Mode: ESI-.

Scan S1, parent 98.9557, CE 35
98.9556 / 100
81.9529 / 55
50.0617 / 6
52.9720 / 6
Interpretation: Reads as inorganic or metal-containing ion. A better scan would help confirm this. The spectrum may be mixed. Retention 288 s.

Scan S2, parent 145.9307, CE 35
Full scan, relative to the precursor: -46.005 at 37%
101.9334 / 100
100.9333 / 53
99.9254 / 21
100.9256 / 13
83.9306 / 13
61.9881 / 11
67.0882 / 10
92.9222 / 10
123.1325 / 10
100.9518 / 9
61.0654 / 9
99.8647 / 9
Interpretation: Reads as inorganic or metal-containing ion. Retention 288 s.

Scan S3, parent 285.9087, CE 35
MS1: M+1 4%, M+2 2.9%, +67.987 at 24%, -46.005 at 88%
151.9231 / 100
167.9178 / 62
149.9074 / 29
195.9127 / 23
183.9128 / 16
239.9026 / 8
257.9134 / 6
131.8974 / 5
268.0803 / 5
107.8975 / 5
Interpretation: Reads as inorganic or metal-containing ion. Retention 288 s.

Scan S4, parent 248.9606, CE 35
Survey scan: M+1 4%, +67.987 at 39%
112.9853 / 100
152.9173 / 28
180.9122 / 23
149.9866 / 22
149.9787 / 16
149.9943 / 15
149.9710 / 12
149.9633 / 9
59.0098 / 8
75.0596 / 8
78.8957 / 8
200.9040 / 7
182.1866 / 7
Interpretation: Reads as inorganic or metal-containing ion. Retention 288 s.

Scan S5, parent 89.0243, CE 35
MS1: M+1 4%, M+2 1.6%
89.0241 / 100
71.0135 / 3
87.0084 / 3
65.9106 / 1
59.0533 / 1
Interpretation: Likely formula C3H6O3 ([M-H]-, ion C3H5O3-). Retention 289 s.

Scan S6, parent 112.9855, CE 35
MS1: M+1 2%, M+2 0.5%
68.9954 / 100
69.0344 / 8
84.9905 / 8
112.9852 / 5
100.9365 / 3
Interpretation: Likely Trifluoroacetic acid, O=C(O)C(F)(F)F (C2HF3O2, [M-H]-). Class: Carboxylic acids and derivatives. Retention 289 s.
Peak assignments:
68.9954 = CF3-
84.9905 = CF3O-
112.9852 = C2F3O2- precursor
Ranked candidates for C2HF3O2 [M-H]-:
Trifluoroacetic acid, O=C(O)C(F)(F)F, p=81%
something else, p=19%

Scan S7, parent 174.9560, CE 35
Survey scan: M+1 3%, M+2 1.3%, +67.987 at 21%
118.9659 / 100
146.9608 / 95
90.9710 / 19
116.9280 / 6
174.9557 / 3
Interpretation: Probably not a sample metabolite as such: calcium adduct ion, CaC3H3O6-. Retention 289 s.

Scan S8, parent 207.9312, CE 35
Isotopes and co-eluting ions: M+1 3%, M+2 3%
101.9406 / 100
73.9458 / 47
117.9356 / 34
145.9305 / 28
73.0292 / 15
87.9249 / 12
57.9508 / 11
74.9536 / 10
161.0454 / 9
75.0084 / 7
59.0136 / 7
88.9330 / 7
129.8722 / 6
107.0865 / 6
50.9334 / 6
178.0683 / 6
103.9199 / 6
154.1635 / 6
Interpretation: Reads as inorganic or metal-containing ion. Retention 290 s.

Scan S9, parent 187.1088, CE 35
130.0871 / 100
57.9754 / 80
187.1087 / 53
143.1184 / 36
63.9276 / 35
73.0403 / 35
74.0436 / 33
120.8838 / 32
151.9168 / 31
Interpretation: Composition C8H15N2O3-; not identified further. A better scan would help confirm this. The spectrum may be mixed. Retention 290 s.

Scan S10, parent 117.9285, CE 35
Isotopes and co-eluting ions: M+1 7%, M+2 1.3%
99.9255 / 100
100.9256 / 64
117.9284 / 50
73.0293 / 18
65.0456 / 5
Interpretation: Reads as inorganic or metal-containing ion. Retention 290 s.

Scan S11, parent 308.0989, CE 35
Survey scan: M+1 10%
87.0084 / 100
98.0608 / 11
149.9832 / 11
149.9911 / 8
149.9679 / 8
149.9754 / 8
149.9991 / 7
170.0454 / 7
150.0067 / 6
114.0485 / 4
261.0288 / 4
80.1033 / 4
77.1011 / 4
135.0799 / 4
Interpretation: Tentatively N-acetylneuraminate, CC(=O)NC1C(O)CC(O)(C(=O)O)OC1C(O)C(O)CO (C11H19NO9, [M-H]-). Class: Organooxygen compounds. Retention 290 s.
Peak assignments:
87.0084 = C3H3O3-
98.0608 = C5H8NO-
149.9679 = C2NO7-
170.0454 = C7H8NO4-
Ranked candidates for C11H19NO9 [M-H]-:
N-acetylneuraminate, CC(=O)NC1C(O)CC(O)(C(=O)O)OC1C(O)C(O)CO, p=67%
Aceneuramic acid, CC(=O)NC(C(O)CC(=O)C(=O)O)C(O)C(O)C(O)CO, p=6%
something else, p=27%

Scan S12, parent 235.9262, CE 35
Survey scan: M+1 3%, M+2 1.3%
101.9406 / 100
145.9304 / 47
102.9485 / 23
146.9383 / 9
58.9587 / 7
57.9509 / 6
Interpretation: Reads as inorganic or metal-containing ion. Retention 291 s.

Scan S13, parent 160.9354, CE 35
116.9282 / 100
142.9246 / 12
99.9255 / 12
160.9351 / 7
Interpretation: Reads as inorganic or metal-containing ion. Retention 291 s.

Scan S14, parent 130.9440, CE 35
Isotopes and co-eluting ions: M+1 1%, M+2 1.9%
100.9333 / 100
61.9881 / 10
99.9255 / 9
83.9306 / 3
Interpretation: Reads as inorganic or metal-containing ion. Retention 291 s.

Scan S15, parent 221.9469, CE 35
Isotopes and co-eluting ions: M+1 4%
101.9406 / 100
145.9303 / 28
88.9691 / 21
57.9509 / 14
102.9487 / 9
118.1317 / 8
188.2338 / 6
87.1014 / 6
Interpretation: Reads as inorganic or metal-containing ion. Retention 291 s.

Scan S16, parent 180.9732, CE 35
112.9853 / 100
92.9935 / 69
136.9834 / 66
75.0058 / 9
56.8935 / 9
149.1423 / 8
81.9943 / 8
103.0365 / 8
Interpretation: Tentatively Trifluoroacetic acid, O=C(O)C(F)(F)F (C2HF3O2, [M-H+HCOONa]-). This ion alone may not settle the call. The spectrum may be mixed. Retention 291 s.
Peak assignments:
112.9853 = C2F3O2-
136.9834 = C2HF3NaO2-

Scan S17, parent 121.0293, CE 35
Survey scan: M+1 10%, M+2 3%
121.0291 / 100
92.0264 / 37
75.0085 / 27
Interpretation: [M-H]- of C7H6O2; a weak lead is 3-Hydroxybenzaldehyde, O=Cc1cccc(O)c1 or something close to it. Class: Organooxygen compounds. Retention 291 s.
Peak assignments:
92.0264 = C6H4O-•
121.0291 = C7H5O2- precursor
Ranked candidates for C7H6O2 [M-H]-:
3-Hydroxybenzaldehyde, O=Cc1cccc(O)c1, p=29%
4-hydroxybenzaldehyde, O=Cc1ccc(O)cc1, p=29%
3-(hydroxymethylidene)cyclopenta-1,4-diene-1-carbaldehyde, O=CC1=CC(=CO)C=C1, p=3%
something else, p=39%

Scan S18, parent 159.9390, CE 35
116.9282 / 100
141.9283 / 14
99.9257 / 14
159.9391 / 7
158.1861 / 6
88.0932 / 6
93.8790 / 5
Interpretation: Reads as inorganic or metal-containing ion. Retention 292 s.

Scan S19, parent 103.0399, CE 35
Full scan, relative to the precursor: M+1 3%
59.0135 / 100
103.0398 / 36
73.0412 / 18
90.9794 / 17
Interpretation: Best ion formula, uncertain: C4H7O3-. Retention 292 s.
Peak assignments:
59.0135 = C2H3O2-
103.0398 = C4H7O3- precursor

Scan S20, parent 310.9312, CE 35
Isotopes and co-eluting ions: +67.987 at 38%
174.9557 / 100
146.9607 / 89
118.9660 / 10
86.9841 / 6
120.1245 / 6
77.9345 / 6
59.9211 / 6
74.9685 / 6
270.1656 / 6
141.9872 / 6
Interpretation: Reads as inorganic or metal-containing ion. Retention 292 s.

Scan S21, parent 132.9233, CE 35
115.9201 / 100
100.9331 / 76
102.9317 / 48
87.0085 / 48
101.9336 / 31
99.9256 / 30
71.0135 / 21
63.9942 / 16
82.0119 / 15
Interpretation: Reads as inorganic or metal-containing ion. Retention 292 s.

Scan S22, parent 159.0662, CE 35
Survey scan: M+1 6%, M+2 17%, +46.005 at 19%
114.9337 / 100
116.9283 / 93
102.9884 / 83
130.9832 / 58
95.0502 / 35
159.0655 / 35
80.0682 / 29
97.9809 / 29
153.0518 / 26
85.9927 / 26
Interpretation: Composition C7H11O4-; not identified further. A better scan would help confirm this. Some main peaks are unassigned, so the spectrum may be mixed. Retention 292 s.

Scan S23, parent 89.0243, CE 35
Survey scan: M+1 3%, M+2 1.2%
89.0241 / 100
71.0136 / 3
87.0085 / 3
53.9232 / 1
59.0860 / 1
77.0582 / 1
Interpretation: Likely formula C3H6O3 ([M-H]-, ion C3H5O3-). Retention 292 s.

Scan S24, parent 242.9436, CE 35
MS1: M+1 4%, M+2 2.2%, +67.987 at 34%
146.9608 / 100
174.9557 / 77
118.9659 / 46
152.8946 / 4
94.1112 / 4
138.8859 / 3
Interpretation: Reads as inorganic or metal-containing ion. A better scan would help confirm this. Retention 292 s.

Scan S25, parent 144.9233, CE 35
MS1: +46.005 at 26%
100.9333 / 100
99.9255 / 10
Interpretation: Reads as inorganic or metal-containing ion. Retention 293 s.

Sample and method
Species: Homo sapiens
Instrument: Thermo Fusion Tribrid Orbitrap
Material: colon biopsy
Clinical group: non-IBD control
Treatment: none (non-IBD control)
Sample metadata: factor: Control; sample source: Biopsy; chromatography: Reversed phase; ACQUITY UPLC CSH C18 (100 x 1 mm, 1.7 um)
Title: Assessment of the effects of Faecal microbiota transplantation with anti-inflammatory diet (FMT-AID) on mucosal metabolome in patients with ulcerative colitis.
